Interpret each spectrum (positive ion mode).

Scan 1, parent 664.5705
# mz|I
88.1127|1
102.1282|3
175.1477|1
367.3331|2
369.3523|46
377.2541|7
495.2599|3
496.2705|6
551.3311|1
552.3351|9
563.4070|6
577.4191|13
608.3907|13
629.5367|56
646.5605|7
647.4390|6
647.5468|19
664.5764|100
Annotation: Neutral losses: NH3 to 647.5468, H2O to 646.5605, H2O + NH3 to 629.5367. Ranked ion formulas (unconfirmed): C41H78NO3S+ 0.48. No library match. Retention time: 705 s.

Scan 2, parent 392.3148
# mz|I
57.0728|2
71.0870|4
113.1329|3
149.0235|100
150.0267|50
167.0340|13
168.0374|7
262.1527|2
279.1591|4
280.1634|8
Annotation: Best ion formula, uncertain: C24H42NO3+. This spectrum alone may not be enough to confirm it. Confidence 0.65. Retention time: 742 s.
Peak assignments: m/z 149.0235 C8H5O3+

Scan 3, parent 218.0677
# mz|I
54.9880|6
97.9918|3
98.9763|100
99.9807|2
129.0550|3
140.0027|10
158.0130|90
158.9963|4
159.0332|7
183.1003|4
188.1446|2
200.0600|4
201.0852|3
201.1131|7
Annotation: Likely calcium adduct ion: CaC5H17NO4Na+. Confidence 0.55. Retention time: 784 s.

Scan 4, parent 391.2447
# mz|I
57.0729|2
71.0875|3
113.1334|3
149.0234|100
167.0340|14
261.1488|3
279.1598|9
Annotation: Ranked ion formulas (unconfirmed): C21H36NaO5+ 0.09. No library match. Retention time: 794 s.

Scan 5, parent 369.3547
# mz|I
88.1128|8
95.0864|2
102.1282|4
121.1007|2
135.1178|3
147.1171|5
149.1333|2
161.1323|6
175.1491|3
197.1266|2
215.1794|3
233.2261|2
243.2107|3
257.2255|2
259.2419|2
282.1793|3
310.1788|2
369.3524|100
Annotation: Fragments with one fitting formula: 161.1323 C12H17+, 149.1333 C11H17+, 147.1171 C11H15+, 135.1178 C10H15+, 121.1007 C9H13+, 102.1282 C6H16N+, 95.0864 C7H11+, 88.1128 C5H14N+. No confident formula. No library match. Retention time: 866 s.

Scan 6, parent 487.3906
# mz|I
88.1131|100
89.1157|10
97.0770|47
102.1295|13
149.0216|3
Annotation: Fragments with one fitting formula: 97.0770 C5H9N2+, 88.1131 C5H14N+. Ranked ion formulas (unconfirmed): C30H51N2O3+ 0.17. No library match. Retention time: 870 s.

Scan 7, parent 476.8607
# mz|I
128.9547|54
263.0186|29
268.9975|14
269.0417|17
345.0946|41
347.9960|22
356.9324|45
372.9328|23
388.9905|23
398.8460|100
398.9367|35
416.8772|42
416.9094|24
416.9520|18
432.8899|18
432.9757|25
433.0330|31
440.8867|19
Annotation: Likely inorganic or metal-containing ion. Confidence 0.65. Retention time: 897 s.

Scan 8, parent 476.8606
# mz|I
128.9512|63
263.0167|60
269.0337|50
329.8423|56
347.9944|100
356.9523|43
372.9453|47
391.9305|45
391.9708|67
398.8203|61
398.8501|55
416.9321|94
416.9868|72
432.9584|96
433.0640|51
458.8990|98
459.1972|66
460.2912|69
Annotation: Likely inorganic or metal-containing ion. Confidence 0.65. Retention time: 1020 s.

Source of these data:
Organism or sample type: Homo sapiens
Method: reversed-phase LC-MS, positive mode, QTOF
Material: plasma
Clinical group: scleroderma, low risk of PAH
Treatment: peak exercise
Dataset: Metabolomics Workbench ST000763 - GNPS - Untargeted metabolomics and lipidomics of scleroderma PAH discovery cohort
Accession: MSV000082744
